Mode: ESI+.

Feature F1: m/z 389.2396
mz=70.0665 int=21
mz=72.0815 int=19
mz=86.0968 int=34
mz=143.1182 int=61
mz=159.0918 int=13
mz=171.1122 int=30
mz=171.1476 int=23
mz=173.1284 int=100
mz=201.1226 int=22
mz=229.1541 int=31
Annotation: Likely formula C17H32N4O6 ([M+H]+, ion C17H33N4O6+). Observed at 194 s.
Fragment ions: 229.1541 C11H21N2O3+; 173.1284 C8H17N2O2+; 171.1122 C8H15N2O2+; 159.0918 C10H11N2+; 143.1182 C7H15N2O+; 86.0968 C5H12N+; 72.0815 C4H10N+

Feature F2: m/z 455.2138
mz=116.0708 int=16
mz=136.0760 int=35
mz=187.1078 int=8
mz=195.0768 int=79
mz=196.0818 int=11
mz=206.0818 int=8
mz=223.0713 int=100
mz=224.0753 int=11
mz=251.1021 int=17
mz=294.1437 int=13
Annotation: Ion formula probably C20H31N4O8+. This spectrum alone may not be enough to confirm it. Observed at 196 s.
Ranked candidates for C20H32N4O9 [M+H-H2O]+: CC(C)C(NC(=O)C(CCC(=O)O)NC(=O)C(N)CCC(=O)O)C(=O)N1CCCC1C(=O)O (in silico) (10%); something else (90%)
Fragment ions: 251.1021 C12H15N2O4+; 223.0713 C10H11N2O4+; 206.0818 C11H12NO3+; 195.0768 C9H11N2O3+; 187.1078 C8H15N2O3+; 136.0760 C8H10NO+; 116.0708 C5H10NO2+

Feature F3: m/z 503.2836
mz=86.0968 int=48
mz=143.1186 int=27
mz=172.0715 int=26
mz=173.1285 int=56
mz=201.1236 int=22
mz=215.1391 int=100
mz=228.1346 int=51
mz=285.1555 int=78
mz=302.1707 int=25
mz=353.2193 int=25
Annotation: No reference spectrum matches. Formula: undetermined. Fragments with one fitting formula: 173.1285 C8H17N2O2+, 172.0715 C6H10N3O3+, 143.1186 C7H15N2O+, 86.0968 C5H12N+. Observed at 197 s.

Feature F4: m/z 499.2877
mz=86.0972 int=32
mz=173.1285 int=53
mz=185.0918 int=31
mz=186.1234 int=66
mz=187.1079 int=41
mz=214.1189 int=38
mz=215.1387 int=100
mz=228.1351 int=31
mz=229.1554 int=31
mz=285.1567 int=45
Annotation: Ion formula probably C22H39N6O7+. Observed at 198 s.
Ranked candidates for C22H38N6O7 [M+H]+: CC(N)C(=O)NC(C)C(=O)NC(C)C(=O)NC(C)C(=O)N1CCCC1C(=O)NC(C(=O)O)C(C)C (23%); something else (77%)
Fragment ions: 285.1567 C12H21N4O4+; 229.1554 C11H21N2O3+; 228.1351 C10H18N3O3+; 215.1387 C10H19N2O3+; 214.1189 C9H16N3O3+; 187.1079 C8H15N2O3+; 186.1234 C8H16N3O2+; 185.0918 C8H13N2O3+; 173.1285 C8H17N2O2+; 86.0972 C5H12N+

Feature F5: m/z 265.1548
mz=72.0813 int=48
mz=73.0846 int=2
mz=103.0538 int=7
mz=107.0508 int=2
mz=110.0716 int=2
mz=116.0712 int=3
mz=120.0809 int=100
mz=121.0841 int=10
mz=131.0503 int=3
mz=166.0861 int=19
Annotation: Likely formula C14H20N2O3 ([M+H]+, ion C14H21N2O3+). Observed at 199 s.
Ranked candidates for C14H20N2O3 [M+H]+: Valylphenylalanine, CC(C)C(N)C(=O)NC(Cc1ccccc1)C(=O)O (10%); something else (90%)
Fragment ions: 166.0861 C9H12NO2+ loss of C5H9NO; 120.0809 C8H10N+; 103.0538 C8H7+; 72.0813 C4H10N+

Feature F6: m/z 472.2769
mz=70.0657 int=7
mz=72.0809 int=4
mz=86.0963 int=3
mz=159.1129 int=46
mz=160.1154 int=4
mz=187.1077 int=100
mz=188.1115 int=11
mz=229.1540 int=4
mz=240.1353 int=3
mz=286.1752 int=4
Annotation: Ion formula probably C21H38N5O7+. Observed at 199 s.
Fragment ions: 187.1077 C8H15N2O3+; 159.1129 C7H15N2O2+; 72.0809 C4H10N+; 70.0657 C4H8N+

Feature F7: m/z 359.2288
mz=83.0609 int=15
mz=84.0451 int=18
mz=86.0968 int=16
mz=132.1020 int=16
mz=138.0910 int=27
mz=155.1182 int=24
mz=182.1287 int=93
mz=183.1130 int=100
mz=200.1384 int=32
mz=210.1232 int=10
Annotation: Tentatively Gln-Val-Leu, CC(C)CC(NC(=O)C(NC(=O)C(N)CCC(N)=O)C(C)C)C(=O)O or a related isomer (C16H30N4O5, [M+H]+). Observed at 200 s.
Ranked candidates for C16H30N4O5 [M+H]+: Gln-Val-Leu, CC(C)CC(NC(=O)C(NC(=O)C(N)CCC(N)=O)C(C)C)C(=O)O (37%); Gln-Val-Ile, CCC(C)C(NC(=O)C(NC(=O)C(N)CCC(N)=O)C(C)C)C(=O)O (11%); something else (52%)
Fragment ions: 210.1232 C10H16N3O2+; 183.1130 C9H15N2O2+; 182.1287 C9H16N3O+; 155.1182 C8H15N2O+; 138.0910 C8H12NO+; 132.1020 C6H14NO2+; 86.0968 C5H12N+; 84.0451 C4H6NO+; 83.0609 C4H7N2+

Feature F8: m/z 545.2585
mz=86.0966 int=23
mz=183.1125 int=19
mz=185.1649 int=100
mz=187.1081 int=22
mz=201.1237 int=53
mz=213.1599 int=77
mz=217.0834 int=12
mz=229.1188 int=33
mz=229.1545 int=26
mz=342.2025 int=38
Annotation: Likely formula C25H38N4O8 ([M+Na]+, ion C25H38N4NaO8+). This ion alone may not settle the call. Observed at 201 s.
Fragment ions: 342.2025 C16H28N3O5+; 229.1545 C11H21N2O3+; 229.1188 C10H17N2O4+; 217.0834 C11H14NaO3+; 213.1599 C11H21N2O2+; 201.1237 C9H17N2O3+; 187.1081 C8H15N2O3+; 185.1649 C10H21N2O+; 183.1125 C9H15N2O2+; 86.0966 C5H12N+

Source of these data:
Source: Acinonyx jubatus
Acquired on: maXis
Study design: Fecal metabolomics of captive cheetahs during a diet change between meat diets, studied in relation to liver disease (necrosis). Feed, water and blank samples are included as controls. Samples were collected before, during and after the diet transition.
This injection: method: C18 positive ESI maXis; material: feces; health: healthy; time: Pre-transition; treatment: diet change to new meat diet
Title: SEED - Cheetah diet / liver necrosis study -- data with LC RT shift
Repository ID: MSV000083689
